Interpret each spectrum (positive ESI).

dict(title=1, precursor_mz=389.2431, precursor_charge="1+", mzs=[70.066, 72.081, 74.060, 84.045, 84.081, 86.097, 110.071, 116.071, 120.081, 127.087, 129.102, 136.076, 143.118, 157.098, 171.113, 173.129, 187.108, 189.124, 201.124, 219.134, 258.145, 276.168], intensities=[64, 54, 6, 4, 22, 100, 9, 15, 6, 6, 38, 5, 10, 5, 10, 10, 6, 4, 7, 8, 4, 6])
Tentative formulas, best first: C22H33N2O4+, score 0.75. Top candidate: [M+H]+ of C22H32N2O4. Assuming C22H33N2O4+: main product ions: 219.134 C9H19N2O4+, 201.124 C9H17N2O3+, 189.124 C8H17N2O3+, 187.108 C8H15N2O3+, 173.129 C8H17N2O2+, 171.113 C8H15N2O2+, 157.098 C7H13N2O2+, 143.118 C7H15N2O+, 136.076 C8H10NO+, 129.102 C6H13N2O+, 127.087 C6H11N2O+, 120.081 C8H10N+, 116.071 C5H10NO2+, 86.097 C5H12N+, 84.081 C5H10N+, 84.045 C4H6NO+, 74.060 C3H8NO+, 72.081 C4H10N+, 70.066 C4H8N+. Retention time: 0.6 min.

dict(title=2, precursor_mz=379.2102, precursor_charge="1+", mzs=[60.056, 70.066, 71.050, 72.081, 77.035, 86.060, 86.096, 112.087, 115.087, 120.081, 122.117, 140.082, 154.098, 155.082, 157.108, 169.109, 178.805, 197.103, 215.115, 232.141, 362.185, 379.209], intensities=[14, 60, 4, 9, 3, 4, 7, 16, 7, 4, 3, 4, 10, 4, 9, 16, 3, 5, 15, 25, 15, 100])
[M+H]+ of C17H26N6O4; a weak lead is Arg-Gly-Phe, NC(N)=NCCCC(N)C(=O)NCC(=O)NC(Cc1ccccc1)C(=O)O or something close to it. (p = 0.70). Retention time: 1.0 min.
Peak formulas, by exact mass: 70.066 = C4H8N+; 71.050 = C4H7O+; 72.081 = C4H10N+; 86.060 = C4H8NO+; 86.096 = C5H12N+; 112.087 = C5H10N3+; 115.087 = C5H11N2O+; 120.081 = C8H10N+; 140.082 = C6H10N3O+; 154.098 = C7H12N3O+; 155.082 = C7H11N2O2+; 157.108 = C6H13N4O+; 169.109 = C7H13N4O+; 197.103 = C8H13N4O2+ loss of C9H14N2O2; 215.115 = C8H15N4O3+ loss of C9H12N2O; 232.141 = C8H18N5O3+ loss of C9H9NO; 379.209 = C17H27N6O4+ precursor
Candidates for C17H26N6O4 [M+H]+, with the chance of each: Arg-Gly-Phe, NC(N)=NCCCC(N)C(=O)NCC(=O)NC(Cc1ccccc1)C(=O)O (0.70); something else (0.30)

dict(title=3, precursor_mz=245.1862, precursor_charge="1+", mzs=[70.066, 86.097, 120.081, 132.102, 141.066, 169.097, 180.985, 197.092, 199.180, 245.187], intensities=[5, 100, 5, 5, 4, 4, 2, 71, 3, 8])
Ion C12H25N2O3+, likely [M+H]+ of C12H24N2O3; structure open. (p = 0.89). Retention time: 1.8 min.
Peak formulas, by exact mass: 70.066 = C4H8N+ loss of C8H17NO3; 86.097 = C5H12N+ loss of C7H13NO3; 120.081 = C8H10N+ loss of C4H15NO3; 132.102 = C6H14NO2+ loss of C6H11NO; 245.187 = C12H25N2O3+ precursor
Candidates for C12H24N2O3 [M+H]+, with the chance of each: Leucylleucine, CC(C)CC(N)C(=O)NC(CC(C)C)C(=O)O (0.23); H-Leu-Ile-OH, CCC(C)C(NC(=O)C(N)CC(C)C)C(=O)O (0.13); H-Ile-Leu-OH, CCC(C)C(N)C(=O)NC(CC(C)C)C(=O)O (0.06); something else (0.58)

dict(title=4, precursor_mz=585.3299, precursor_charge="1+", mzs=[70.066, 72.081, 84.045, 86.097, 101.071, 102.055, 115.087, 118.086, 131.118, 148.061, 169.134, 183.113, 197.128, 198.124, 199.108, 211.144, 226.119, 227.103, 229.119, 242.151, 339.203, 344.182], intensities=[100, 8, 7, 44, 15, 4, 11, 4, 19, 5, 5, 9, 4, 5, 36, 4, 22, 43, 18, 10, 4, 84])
Fragments with one fitting formula: 169.134 C9H17N2O+, 131.118 C6H15N2O+, 115.087 C5H11N2O+, 101.071 C4H9N2O+, 86.097 C5H12N+, 84.045 C4H6NO+, 72.081 C4H10N+, 70.066 C4H8N+. Tentative formulas, best first: C31H45N4O7+, score 0.14. Retention time: 3.5 min.

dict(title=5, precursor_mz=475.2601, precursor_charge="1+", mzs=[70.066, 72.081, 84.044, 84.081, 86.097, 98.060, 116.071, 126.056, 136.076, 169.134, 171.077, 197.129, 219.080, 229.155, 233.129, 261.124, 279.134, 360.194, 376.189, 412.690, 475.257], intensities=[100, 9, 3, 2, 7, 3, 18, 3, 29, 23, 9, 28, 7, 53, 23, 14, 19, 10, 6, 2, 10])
Tentative formulas, best first: C29H35N2O4+, score 0.65. Top candidate: [M+H]+ of C29H34N2O4. Assuming C29H35N2O4+: fragment formulas: 279.134 C14H19N2O4+, 261.124 C14H17N2O3+, 233.129 C13H17N2O2+, 229.155 C11H21N2O3+, 219.080 C16H11O+, 197.129 C10H17N2O2+, 171.077 C7H11N2O3+, 169.134 C9H17N2O+, 136.076 C8H10NO+, 116.071 C5H10NO2+, 86.097 C5H12N+, 72.081 C4H10N+, 70.066 C4H8N+. Retention time: 3.7 min.

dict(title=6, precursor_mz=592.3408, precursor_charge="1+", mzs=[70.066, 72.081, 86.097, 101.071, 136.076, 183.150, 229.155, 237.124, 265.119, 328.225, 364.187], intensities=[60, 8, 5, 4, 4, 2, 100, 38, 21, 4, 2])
Fragments with one fitting formula: 72.081 C4H10N+, 70.066 C4H8N+. Retention time: 4.8 min.

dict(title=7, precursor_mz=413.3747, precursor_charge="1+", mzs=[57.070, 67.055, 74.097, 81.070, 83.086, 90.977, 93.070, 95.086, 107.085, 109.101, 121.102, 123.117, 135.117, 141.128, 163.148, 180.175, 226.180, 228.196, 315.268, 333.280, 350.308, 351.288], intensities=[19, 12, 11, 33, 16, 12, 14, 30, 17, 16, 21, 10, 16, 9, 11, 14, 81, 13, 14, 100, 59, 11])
Fragments with one fitting formula: 163.148 C12H19+, 141.128 C9H17O+, 135.117 C10H15+, 123.117 C9H15+, 121.102 C9H13+, 109.101 C8H13+, 107.085 C8H11+, 95.086 C7H11+, 93.070 C7H9+, 83.086 C6H11+, 81.070 C6H9+, 74.097 C4H12N+, 67.055 C5H7+, 57.070 C4H9+. Retention time: 11.5 min.

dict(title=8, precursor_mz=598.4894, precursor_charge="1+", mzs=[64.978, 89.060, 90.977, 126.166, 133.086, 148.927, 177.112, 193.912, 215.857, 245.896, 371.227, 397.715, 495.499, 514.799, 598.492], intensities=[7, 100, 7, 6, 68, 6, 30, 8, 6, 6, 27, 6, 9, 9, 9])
Ion C31H68NO9+, likely [M+NH4]+ of C31H64O9; structure open. (p = 0.90). Retention time: 11.6 min.
Peak formulas, by exact mass: 371.227 = C16H35O9+; 598.492 = C31H68NO9+ precursor
Candidates for C31H64O9 [M+NH4]+, with the chance of each: CCCCCCCCCCCCCCCOCCOCCOCCOCCOCCOCCOCCOCCO (0.26); CCCCCCCCCCCCCC(C)OCCOCCOCCOCCOCCOCCOCCOCCO (in silico) (0.05); CC(C)CCCC(C)CCCC(C)CCOCCOCCOCCOCCOCCOCCOCCOCCO (0.04); something else (0.65)

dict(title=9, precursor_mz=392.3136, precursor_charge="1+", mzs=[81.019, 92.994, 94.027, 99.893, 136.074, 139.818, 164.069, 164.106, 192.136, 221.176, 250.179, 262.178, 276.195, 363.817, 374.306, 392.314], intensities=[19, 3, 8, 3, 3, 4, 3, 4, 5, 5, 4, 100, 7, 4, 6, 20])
No confident match or formula. Retention time: 11.7 min.

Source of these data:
Sample origin: Blautia obeum
Instrument: Q Exactive
Method: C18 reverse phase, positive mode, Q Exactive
Time: 120 h
Extract: methanol-water (1:1)
Setting: anaerobic culture
Medium: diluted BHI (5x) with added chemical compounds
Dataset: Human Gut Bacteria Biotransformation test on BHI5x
